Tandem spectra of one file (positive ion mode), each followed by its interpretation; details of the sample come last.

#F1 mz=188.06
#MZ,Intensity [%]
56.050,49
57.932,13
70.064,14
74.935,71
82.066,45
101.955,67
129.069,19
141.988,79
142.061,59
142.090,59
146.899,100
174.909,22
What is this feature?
Likely inorganic or metal-containing ion. This scan alone may not settle the call. tR 1.6 min.

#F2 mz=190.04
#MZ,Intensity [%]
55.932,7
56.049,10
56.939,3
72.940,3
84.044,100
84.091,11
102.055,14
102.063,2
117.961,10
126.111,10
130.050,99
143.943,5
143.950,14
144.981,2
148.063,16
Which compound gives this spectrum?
Likely inorganic or metal-containing ion. This scan alone may not settle the call. tR 1.6 min.

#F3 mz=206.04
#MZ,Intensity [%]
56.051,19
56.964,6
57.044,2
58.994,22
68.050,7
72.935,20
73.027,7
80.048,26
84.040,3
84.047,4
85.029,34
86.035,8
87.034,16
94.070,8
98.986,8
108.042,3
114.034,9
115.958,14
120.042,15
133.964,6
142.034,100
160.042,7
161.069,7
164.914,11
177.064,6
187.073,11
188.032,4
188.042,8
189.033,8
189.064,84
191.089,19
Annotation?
Likely inorganic or metal-containing ion. This scan alone may not settle the call. tR 1.6 min.

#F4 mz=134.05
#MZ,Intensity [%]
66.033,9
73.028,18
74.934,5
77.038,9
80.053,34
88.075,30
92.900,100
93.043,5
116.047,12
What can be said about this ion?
Likely inorganic or metal-containing ion. This scan alone may not settle the call. tR 1.6 min.

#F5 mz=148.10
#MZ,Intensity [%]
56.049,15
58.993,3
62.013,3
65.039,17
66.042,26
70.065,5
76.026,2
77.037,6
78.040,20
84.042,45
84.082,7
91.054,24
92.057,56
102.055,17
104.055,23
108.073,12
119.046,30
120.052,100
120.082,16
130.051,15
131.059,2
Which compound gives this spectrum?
Likely inorganic or metal-containing ion. This scan alone may not settle the call. tR 1.6 min.

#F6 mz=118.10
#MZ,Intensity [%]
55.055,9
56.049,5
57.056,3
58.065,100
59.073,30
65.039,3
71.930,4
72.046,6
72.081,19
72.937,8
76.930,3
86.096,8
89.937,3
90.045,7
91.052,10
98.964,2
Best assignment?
No confident formula. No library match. tR 1.6 min.

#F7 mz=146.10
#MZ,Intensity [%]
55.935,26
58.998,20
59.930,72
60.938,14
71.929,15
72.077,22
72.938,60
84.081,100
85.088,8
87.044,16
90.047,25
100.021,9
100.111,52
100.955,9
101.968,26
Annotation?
Likely inorganic or metal-containing ion. This scan alone may not settle the call. tR 1.6 min.

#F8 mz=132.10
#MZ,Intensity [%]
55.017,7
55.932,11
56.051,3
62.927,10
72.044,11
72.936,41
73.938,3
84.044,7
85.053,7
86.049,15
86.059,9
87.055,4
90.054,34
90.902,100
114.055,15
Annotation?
No confident formula. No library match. tR 1.6 min.

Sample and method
Organism: Mus musculus
Instrument: ABI Sciex 5600 TripleTOF
Preparation in this study: Serum extracted with 4 volumes cold methanol with deuterated internal standards, dried, redissolved in 10% acetonitrile; reversed-phase UPLC BEH C18, ABI Sciex 5600 TripleTOF.
Sample metadata: genotype: Ahr heterozygous (Ahr+/-); treatment: none (chow diet); material: serum
Data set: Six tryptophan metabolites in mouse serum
